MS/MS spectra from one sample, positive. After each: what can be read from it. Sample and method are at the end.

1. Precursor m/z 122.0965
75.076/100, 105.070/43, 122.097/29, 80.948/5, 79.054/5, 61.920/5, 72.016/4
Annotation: Composition C8H12N+; not identified further. Much of the strong signal is not assigned to this ion. The spectrum may be mixed. Observed at 1534 s. CE 53.

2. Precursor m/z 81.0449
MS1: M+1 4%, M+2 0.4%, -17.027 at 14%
54.034/100 "C3H4N+", 81.045/61 "precursor", 53.998/37
Annotation: Ion formula probably C4H5N2+. Observed at 1536 s. CE 53.
Ranked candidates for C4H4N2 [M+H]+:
- Pyrimidine, c1cncnc1 0.37
- none of these 0.63

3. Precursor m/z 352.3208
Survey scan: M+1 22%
352.322/100 "precursor", 72.081/93 "C4H10N+", 67.054/27 "C5H7+", 81.070/20 "C6H9+", 90.091/18 "C4H12NO+", 55.055/14 "C4H7+", 114.066/10, 95.086/9 "C7H11+", 70.065/9 "C4H8N+", 79.055/8 "C6H7+", 69.070/5 "C5H9+"
Annotation: Tentatively 2-(dimethylamino)ethyl (9Z,12Z)-octadeca-9,12-dienoate, CCCCCC=CCC=CCCCCCCCC(=O)OCCN(C)C or a related isomer (C22H41NO2, [M+H]+). Likely class: Fatty Acyls. Observed at 1537 s. CE 53.
Ranked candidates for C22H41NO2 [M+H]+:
- 2-(dimethylamino)ethyl (9Z,12Z)-octadeca-9,12-dienoate, CCCCCC=CCC=CCCCCCCCC(=O)OCCN(C)C 0.56
- N-(1-hydroxybutan-2-yl)octadeca-9,12-dienamide, CCCCCC=CCC=CCCCCCCCC(=O)NC(CC)CO 0.05
- none of these 0.39

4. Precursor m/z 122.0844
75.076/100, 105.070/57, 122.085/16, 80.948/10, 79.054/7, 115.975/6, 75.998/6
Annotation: Low-mass fragments fit 79.054 C6H7+. No formula scored well. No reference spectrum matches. The spectrum may be mixed. Observed at 1537 s. CE 53.

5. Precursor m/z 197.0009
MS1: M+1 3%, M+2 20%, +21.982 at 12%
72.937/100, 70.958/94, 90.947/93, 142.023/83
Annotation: Reads as inorganic or metal-containing ion. Observed at 1537 s. CE 53.

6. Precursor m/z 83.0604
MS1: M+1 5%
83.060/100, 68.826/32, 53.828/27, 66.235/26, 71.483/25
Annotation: Composition C4H7N2+; not identified further. A better scan would help confirm this. Much of the strong signal is not assigned to this ion. Observed at 1539 s. CE 53.

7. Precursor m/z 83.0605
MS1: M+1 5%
56.050/100 "C3H6N+", 77.555/52, 67.866/43
Annotation: Composition C4H7N2+; not identified further. A better scan would help confirm this. Observed at 1540 s. CE 53.
Ranked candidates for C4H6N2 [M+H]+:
- Fomepizole, Cc1cn[nH]c1 0.19
- 1-Methylimidazole, Cn1ccnc1 0.05
- none of these 0.76

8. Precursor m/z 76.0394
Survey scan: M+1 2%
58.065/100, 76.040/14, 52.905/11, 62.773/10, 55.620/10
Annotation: Ion formula probably C2H6NO2+. A better scan would help confirm this. Much of the strong signal is not assigned to this ion. Observed at 1540 s. CE 53.

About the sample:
Acquired on: Thermo Q Exactive Orbitrap
Run type: pooled QC
Sample: material: Duodenum; treatment group: Quality Control; chromatography: HILIC; Merck SeQuant ZIC-HILIC (150 x 2.1 mm, 5 µm); sample source: Quality Control
Title: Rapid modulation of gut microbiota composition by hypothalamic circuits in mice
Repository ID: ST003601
